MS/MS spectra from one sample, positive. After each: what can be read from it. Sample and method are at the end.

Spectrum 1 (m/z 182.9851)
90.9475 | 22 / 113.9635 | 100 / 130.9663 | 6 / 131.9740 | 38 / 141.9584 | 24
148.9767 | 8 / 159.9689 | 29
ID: Likely inorganic or metal-containing ion. Confidence 0.80. Elutes at 296 s.

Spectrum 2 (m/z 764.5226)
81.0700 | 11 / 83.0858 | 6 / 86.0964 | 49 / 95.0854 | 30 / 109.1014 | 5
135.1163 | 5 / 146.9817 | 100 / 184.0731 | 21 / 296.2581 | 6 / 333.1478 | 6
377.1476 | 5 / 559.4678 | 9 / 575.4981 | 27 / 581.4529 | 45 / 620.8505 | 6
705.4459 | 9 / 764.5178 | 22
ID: Ion C41H76NNaO8P+, likely [M+Na]+ of C41H76NO8P; structure open. Likely class: Glycerophospholipids. This scan alone may not settle the call. Confidence 0.88. Elutes at 316 s.
Peak formulas, by exact mass: m/z 81.0700 C6H9+; m/z 83.0858 C6H11+; m/z 86.0964 C5H12N+; m/z 95.0854 C7H11+; m/z 109.1014 C8H13+; m/z 135.1163 C10H15+; m/z 146.9817 C2H5NaO4P+; m/z 296.2581 C18H34NO2+; m/z 333.1478 C22H21O3+; m/z 377.1476 C18H27NaO5P+; m/z 559.4678 C34H64NaO4+; m/z 575.4981 C35H68NaO4+; m/z 705.4459 C38H67NaO8P+; m/z 764.5178 C41H76NNaO8P+ precursor

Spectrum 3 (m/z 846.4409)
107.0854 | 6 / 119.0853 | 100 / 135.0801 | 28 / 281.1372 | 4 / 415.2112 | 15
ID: By mass alone: 119.0853 C9H11+, 107.0854 C8H11+. No formula scored well. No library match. Elutes at 289 s.

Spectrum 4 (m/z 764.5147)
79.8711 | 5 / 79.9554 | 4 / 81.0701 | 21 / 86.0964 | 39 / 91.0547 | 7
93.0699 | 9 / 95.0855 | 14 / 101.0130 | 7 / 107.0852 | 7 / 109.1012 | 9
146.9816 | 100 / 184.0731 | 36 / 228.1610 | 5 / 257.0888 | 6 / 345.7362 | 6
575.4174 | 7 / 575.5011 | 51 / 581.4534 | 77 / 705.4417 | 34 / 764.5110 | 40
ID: Tentative composition C41H76NNaO8P+. This scan alone may not settle the call. Confidence 0.73. Elutes at 321 s.
Peak formulas, by exact mass: m/z 81.0701 C6H9+; m/z 86.0964 C5H12N+; m/z 91.0547 C7H7+; m/z 93.0699 C7H9+; m/z 95.0855 C7H11+; m/z 107.0852 C8H11+; m/z 109.1012 C8H13+; m/z 146.9816 C2H5NaO4P+; m/z 575.4174 C33H61NaO4P+; m/z 705.4417 C38H67NaO8P+; m/z 764.5110 C41H76NNaO8P+ precursor

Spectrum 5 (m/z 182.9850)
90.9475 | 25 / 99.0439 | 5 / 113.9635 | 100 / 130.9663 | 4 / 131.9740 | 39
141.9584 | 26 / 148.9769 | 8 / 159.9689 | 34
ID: Likely inorganic or metal-containing ion. Confidence 0.80. Elutes at 268 s.

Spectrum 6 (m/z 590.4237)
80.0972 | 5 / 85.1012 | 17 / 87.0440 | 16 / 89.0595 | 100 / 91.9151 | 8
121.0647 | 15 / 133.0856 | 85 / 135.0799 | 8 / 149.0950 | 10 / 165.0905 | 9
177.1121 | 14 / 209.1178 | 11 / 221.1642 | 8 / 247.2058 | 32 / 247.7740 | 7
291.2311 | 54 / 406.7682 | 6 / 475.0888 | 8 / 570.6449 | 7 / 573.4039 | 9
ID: Tentatively CCCCCCCCCc1ccc(OCCOCCOCCOCCOCCOCCOCCOCCO)cc1 or a related isomer (C31H56O9, [M+NH4]+). Likely class: Phenol ethers. Confidence 0.52. Elutes at 322 s.
Possible structures for C31H56O9 [M+NH4]+ (probability): CCCCCCCCCc1ccc(OCCOCCOCCOCCOCCOCCOCCOCCO)cc1, p=0.30; CCCCCCC(C)(C)c1ccc(OCCOCCOCCOCCOCCOCCOCCOCCO)cc1, p=0.20; other, p=0.50
Peak formulas, by exact mass: m/z 85.1012 C6H13+; m/z 87.0440 C4H7O2+; m/z 121.0647 C8H9O+; m/z 135.0799 C9H11O+; m/z 149.0950 C10H13O+; m/z 165.0905 C10H13O2+; m/z 209.1178 C12H17O3+; m/z 247.2058 C17H27O+; m/z 291.2311 C19H31O2+

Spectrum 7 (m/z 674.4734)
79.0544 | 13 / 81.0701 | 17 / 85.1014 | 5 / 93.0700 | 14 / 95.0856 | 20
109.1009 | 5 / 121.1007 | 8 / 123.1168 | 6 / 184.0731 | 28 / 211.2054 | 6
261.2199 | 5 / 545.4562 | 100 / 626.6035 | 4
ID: Formula candidates: C36H69NO8P+ (87% of fragment height); C38H64N3O7+ (81% of fragment height). The first would be C36H68NO8P as [M+H]+. Assuming C36H69NO8P+: fragments: 545.4562 C35H61O4+, 261.2199 C18H29O+, 211.2054 C14H27O+, 184.0731 C5H15NO4P+, 123.1168 C9H15+, 121.1007 C9H13+, 109.1009 C8H13+, 95.0856 C7H11+, 93.0700 C7H9+, 85.1014 C6H13+, 81.0701 C6H9+, 79.0544 C6H7+. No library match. Elutes at 319 s.

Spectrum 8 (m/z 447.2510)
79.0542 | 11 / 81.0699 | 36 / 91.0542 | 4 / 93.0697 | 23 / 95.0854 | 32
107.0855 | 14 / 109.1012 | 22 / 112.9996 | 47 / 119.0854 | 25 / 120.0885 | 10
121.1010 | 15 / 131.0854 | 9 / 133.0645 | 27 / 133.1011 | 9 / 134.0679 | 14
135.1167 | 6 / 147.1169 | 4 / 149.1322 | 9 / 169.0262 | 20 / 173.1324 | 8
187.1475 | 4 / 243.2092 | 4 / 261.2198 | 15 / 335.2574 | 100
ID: Tentative composition C22H40O7P+. Confidence 0.54. Elutes at 300 s.
Possible structures for C22H39O7P [M+H]+ (probability): CCC=CCC=CCC=CCCCCCCCC(=O)OCC(O)COP(=O)(O)OC (in silico), p=0.17; other, p=0.83
Peak formulas, by exact mass: m/z 79.0542 C6H7+; m/z 81.0699 C6H9+; m/z 91.0542 C7H7+; m/z 93.0697 C7H9+; m/z 95.0854 C7H11+; m/z 107.0855 C8H11+; m/z 109.1012 C8H13+; m/z 112.9996 CH6O4P+; m/z 119.0854 C9H11+; m/z 121.1010 C9H13+; m/z 131.0854 C10H11+; m/z 133.0645 C9H9O+; m/z 133.1011 C10H13+; m/z 135.1167 C10H15+; m/z 147.1169 C11H15+; m/z 149.1322 C11H17+; m/z 169.0262 C4H10O5P+; m/z 173.1324 C13H17+; m/z 187.1475 C14H19+; m/z 243.2092 C18H27+; m/z 261.2198 C18H29O+; m/z 335.2574 C21H35O3+

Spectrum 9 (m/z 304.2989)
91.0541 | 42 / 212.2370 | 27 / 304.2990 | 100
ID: Benzododecinium, CCCCCCCCCCCC[N+](C)(C)Cc1ccccc1 or a close isomer (C21H38N, [M]+). Likely class: Benzene and substituted derivatives. Confidence 0.97. Elutes at 319 s.
Possible structures for C21H38N [M]+ (probability): Benzododecinium, CCCCCCCCCCCC[N+](C)(C)Cc1ccccc1, p=0.97; other, p=0.03
Peak formulas, by exact mass: m/z 91.0541 C7H7+; m/z 212.2370 C14H30N+; m/z 304.2990 C21H38N+ precursor

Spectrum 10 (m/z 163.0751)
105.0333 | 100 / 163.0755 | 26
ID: Ion C10H11O2+, likely [M+H]+ of C10H10O2; structure open. Confidence 0.80. Elutes at 317 s.
Possible structures for C10H10O2 [M+H]+ (probability): Allyl benzoate, C=CCOC(=O)c1ccccc1, p=0.33; Benzoylacetone, CC(=O)CC(=O)c1ccccc1, p=0.09; other, p=0.58
Peak formulas, by exact mass: m/z 105.0333 C7H5O+; m/z 163.0755 C10H11O2+ precursor

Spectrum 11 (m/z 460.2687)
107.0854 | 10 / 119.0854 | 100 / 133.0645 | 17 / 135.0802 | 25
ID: Ion C26H38NO6+, likely [M+NH4]+ of C26H34O6; structure open. This scan alone may not settle the call. Confidence 0.74. Elutes at 303 s.
Peak formulas, by exact mass: m/z 107.0854 C8H11+; m/z 119.0854 C9H11+; m/z 133.0645 C9H9O+; m/z 135.0802 C9H11O+

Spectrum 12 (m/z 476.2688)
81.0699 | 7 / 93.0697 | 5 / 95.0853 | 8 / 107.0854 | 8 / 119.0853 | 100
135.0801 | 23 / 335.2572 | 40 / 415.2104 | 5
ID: By mass alone: 119.0853 C9H11+, 107.0854 C8H11+, 95.0853 C7H11+, 81.0699 C6H9+. Formula candidates: C23H42NO7S+ (96% of fragment height). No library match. Elutes at 288 s.

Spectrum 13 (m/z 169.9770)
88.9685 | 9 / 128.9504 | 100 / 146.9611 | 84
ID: Likely inorganic or metal-containing ion. Confidence 0.80. Elutes at 302 s.

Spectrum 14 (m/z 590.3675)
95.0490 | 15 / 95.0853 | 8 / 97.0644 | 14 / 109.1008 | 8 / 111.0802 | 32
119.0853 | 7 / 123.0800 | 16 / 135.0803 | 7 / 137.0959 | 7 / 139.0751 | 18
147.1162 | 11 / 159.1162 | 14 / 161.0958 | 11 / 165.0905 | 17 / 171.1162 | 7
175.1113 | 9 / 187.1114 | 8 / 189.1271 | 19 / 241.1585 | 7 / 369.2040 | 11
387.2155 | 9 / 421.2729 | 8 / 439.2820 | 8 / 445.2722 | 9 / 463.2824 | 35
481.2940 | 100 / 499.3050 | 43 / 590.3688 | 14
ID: [M+NH4]+ of C33H48O8; best candidate, uncertain: CCC(=O)OC(C)(C)C=CC(=O)C(C)(O)C1C(O)CC2(C)C3CC=C4C(CC(O)C(=O)C4(C)C)C3(C)C(=O)CC12C. Likely class: Steroids and steroid derivatives. Confidence 0.62. Elutes at 265 s.
Possible structures for C33H48O8 [M+NH4]+ (probability): CCC(=O)OC(C)(C)C=CC(=O)C(C)(O)C1C(O)CC2(C)C3CC=C4C(CC(O)C(=O)C4(C)C)C3(C)C(=O)CC12C, p=0.62; other, p=0.38
Peak formulas, by exact mass: m/z 95.0490 C6H7O+; m/z 95.0853 C7H11+; m/z 97.0644 C6H9O+; m/z 109.1008 C8H13+; m/z 111.0802 C7H11O+; m/z 119.0853 C9H11+; m/z 123.0800 C8H11O+; m/z 135.0803 C9H11O+; m/z 137.0959 C9H13O+; m/z 139.0751 C8H11O2+; m/z 147.1162 C11H15+; m/z 159.1162 C12H15+; m/z 161.0958 C11H13O+; m/z 165.0905 C10H13O2+; m/z 171.1162 C13H15+; m/z 175.1113 C12H15O+; m/z 187.1114 C13H15O+; m/z 189.1271 C13H17O+; m/z 241.1585 C17H21O+; m/z 369.2040 C23H29O4+; m/z 387.2155 C23H31O5+; m/z 439.2820 C28H39O4+; m/z 445.2722 C30H37O3+; m/z 463.2824 C30H39O4+; m/z 481.2940 C30H41O5+; m/z 499.3050 C30H43O6+; m/z 590.3688 C33H52NO8+ precursor

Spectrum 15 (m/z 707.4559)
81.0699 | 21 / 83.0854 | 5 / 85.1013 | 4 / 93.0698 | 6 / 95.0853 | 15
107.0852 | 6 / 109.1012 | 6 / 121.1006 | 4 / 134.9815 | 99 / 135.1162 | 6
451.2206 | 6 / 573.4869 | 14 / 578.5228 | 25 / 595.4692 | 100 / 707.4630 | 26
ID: Ion C38H69NaO8P+, likely [M+Na]+ of C38H69O8P; structure open. Likely class: Glycerophospholipids. Confidence 0.94. Elutes at 311 s.
Possible structures for C38H69O8P [M+Na]+ (probability): CCC=CCC=CCC=CCCCCCCCC(=O)OC(COC(=O)CCCCCCCCCCCCCCC)COP(=O)(O)OC, p=0.30; CCC=CCC=CCC=CCCCCCCCC(=O)OCC(COP(=O)(O)OC)OC(=O)CCCCCCCCCCCCCCC (in silico), p=0.04; CCCCC=CCC=CCCCCCCCC(=O)OC(COC(=O)CCCCCCCC=CCCCCCCC)COP(=O)(O)OC, p=0.03; other, p=0.63
Peak formulas, by exact mass: m/z 81.0699 C6H9+; m/z 83.0854 C6H11+; m/z 85.1013 C6H13+; m/z 93.0698 C7H9+; m/z 95.0853 C7H11+; m/z 107.0852 C8H11+; m/z 109.1012 C8H13+; m/z 121.1006 C9H13+; m/z 134.9815 CH5NaO4P+; m/z 135.1162 C10H15+; m/z 451.2206 C22H37NaO6P+; m/z 707.4630 C38H69NaO8P+ precursor

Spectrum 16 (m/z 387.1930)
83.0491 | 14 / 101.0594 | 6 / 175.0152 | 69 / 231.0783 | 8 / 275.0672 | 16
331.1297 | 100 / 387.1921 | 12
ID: Tentative composition C21H27N2O5+. Confidence 0.75. Elutes at 284 s.
Peak formulas, by exact mass: m/z 83.0491 C5H7O+; m/z 101.0594 C5H9O2+; m/z 275.0672 C13H11N2O5+; m/z 331.1297 C17H19N2O5+; m/z 387.1921 C21H27N2O5+ precursor

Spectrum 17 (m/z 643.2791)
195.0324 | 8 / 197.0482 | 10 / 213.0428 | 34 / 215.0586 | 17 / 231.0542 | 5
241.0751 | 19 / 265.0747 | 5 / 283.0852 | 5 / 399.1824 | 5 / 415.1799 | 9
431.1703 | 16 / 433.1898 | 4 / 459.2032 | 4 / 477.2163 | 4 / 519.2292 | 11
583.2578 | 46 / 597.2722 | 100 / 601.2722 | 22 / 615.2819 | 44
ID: Mass differences fit CO to 615.2819, CH2O2 to 597.2722, C2H4O2 to 583.2578. No formula scored well. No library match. Elutes at 265 s.

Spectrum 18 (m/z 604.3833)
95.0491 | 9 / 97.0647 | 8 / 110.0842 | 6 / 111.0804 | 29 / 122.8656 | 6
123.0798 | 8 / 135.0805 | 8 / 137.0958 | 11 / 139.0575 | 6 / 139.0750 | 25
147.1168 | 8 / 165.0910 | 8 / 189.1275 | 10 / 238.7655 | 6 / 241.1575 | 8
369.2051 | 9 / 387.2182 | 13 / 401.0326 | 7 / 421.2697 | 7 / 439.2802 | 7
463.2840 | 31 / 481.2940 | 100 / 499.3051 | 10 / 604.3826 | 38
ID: The ion is C34H54NO8+. Some main peaks are unassigned, so the spectrum may be mixed. Elutes at 265 s.

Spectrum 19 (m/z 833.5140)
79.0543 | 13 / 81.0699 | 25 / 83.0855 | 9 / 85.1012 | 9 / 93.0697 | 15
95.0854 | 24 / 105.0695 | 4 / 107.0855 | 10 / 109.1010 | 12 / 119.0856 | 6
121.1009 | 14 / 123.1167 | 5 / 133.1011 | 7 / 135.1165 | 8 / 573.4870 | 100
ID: A weak lead: PI 34:3, C43H77O13P, [M+H]+. Confidence 0.53. Elutes at 315 s.
Peak formulas, by exact mass: m/z 79.0543 C6H7+; m/z 81.0699 C6H9+; m/z 83.0855 C6H11+; m/z 85.1012 C6H13+; m/z 93.0697 C7H9+; m/z 95.0854 C7H11+; m/z 105.0695 C8H9+; m/z 107.0855 C8H11+; m/z 109.1010 C8H13+; m/z 119.0856 C9H11+; m/z 121.1009 C9H13+; m/z 123.1167 C9H15+; m/z 133.1011 C10H13+; m/z 135.1165 C10H15+; m/z 573.4870 C37H65O4+

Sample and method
Sample origin: Cucumis melo and Bacillus subtilis
Instrument: Q Exactive
Preparation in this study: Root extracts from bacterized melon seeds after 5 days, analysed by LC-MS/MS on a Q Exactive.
This injection: material: seed root; time: 5 days; setting: root position: mitad; genotype: bmyA fen double knockout; strain: FZB42
Title: Bacterized roots 3
Tags: bacterial interactions
Repository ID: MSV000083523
